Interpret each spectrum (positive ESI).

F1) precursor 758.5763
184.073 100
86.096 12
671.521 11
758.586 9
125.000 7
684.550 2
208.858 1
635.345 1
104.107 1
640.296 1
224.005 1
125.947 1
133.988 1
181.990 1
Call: Small ions: 86.096 C5H12N+. Candidate ion formulas, none certain: C40H81NNaO10+ (82% of fragment height). The first would be C40H81NO10 as [M+Na]+. It comes off at 8.2 min.

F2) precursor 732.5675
184.073 100 C5H15NO4P+
645.507 46
732.574 22
86.097 12 C5H12N+
658.535 9
125.000 5 C2H6O4P+
391.283 4
389.267 3
113.060 3
91.863 2
547.818 2
171.144 2
380.936 2
277.071 2
Call: Tentatively the lipid SM 34:3;O3 (C39H75N2O7P, [M+NH4]+). This scan alone may not settle the call. It comes off at 8.2 min.

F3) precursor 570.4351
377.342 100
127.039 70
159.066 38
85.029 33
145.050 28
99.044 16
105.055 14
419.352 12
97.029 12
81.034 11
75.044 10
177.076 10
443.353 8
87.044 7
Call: Small ions: 145.050 C6H9O4+, 127.039 C6H7O3+, 105.055 C4H9O3+, 99.044 C5H7O2+, 97.029 C5H5O2+, 87.044 C4H7O2+, 85.029 C4H5O2+, 81.034 C5H5O+, 75.044 C3H7O2+. It comes off at 8.8 min.

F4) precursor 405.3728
405.373 100 precursor
111.044 19 C6H7O2+
85.101 15 C6H13+
279.747 1
348.874 1
308.891 1
78.004 1
Call: Ion C27H49O2+, likely [M+H]+ of C27H48O2; structure open. It comes off at 9.3 min.
Ranked candidates for C27H48O2 [M+H]+: 4-henicosoxyphenol, CCCCCCCCCCCCCCCCCCCCCOc1ccc(O)cc1, p=42% | 3-henicosoxyphenol, CCCCCCCCCCCCCCCCCCCCCOc1cccc(O)c1, p=7% | 3-ethoxy-5-nonadecylphenol, CCCCCCCCCCCCCCCCCCCc1cc(O)cc(OCC)c1, p=4% | none of these, p=47%

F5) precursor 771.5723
276.232 100 C18H30NO+
735.554 47 C42H75N2O8+ (2 H2O lost)
130.050 43 C5H8NO3+
753.564 39 C42H77N2O9+ (H2O lost)
84.044 38 C4H6NO+
148.060 33 C5H10NO4+
423.284 32 C23H39N2O5+
266.248 24 C17H32NO+
424.270 23 C23H38NO6+
406.258 19 C23H36NO5+
360.252 19 C22H34NO3+
248.237 19 C17H30N+
259.206 17 C18H27O+
312.253 16 C18H34NO3+
Call: Ion C42H79N2O10+, likely [M+H]+ of C42H78N2O10; structure open. It comes off at 9.3 min.

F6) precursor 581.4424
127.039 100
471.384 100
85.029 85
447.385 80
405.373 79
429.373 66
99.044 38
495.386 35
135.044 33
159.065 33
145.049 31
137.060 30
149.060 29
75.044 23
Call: Small ions: 137.060 C8H9O2+, 127.039 C6H7O3+, 99.044 C5H7O2+, 85.029 C4H5O2+, 75.044 C3H7O2+. It comes off at 9.8 min.

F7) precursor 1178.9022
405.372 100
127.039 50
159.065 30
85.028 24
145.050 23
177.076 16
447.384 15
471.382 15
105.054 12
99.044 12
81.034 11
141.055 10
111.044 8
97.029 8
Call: Small ions: 141.055 C7H9O3+, 127.039 C6H7O3+, 111.044 C6H7O2+, 105.054 C4H9O3+, 99.044 C5H7O2+, 97.029 C5H5O2+, 85.028 C4H5O2+, 81.034 C5H5O+. It comes off at 9.8 min.

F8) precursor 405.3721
405.373 100 precursor
111.044 21 C6H7O2+
85.101 11 C6H13+
346.048 3
Call: Ion C27H49O2+, likely [M+H]+ of C27H48O2; structure open. It comes off at 9.8 min.
Ranked candidates for C27H48O2 [M+H]+: 4-henicosoxyphenol, CCCCCCCCCCCCCCCCCCCCCOc1ccc(O)cc1, p=48% | 3-henicosoxyphenol, CCCCCCCCCCCCCCCCCCCCCOc1cccc(O)c1, p=16% | none of these, p=36%

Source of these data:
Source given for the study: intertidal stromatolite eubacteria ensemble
Acquired on: Q Exactive
Study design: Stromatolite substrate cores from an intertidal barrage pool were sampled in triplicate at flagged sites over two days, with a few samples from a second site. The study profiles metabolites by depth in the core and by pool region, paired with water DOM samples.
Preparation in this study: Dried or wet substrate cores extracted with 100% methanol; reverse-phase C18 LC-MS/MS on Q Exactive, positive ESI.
Extract: methanol (100%)
Core depth: top
Method: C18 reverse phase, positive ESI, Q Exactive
Time: day 2
Material: stromatolite substrate core
Setting: Inflow of pool
Project: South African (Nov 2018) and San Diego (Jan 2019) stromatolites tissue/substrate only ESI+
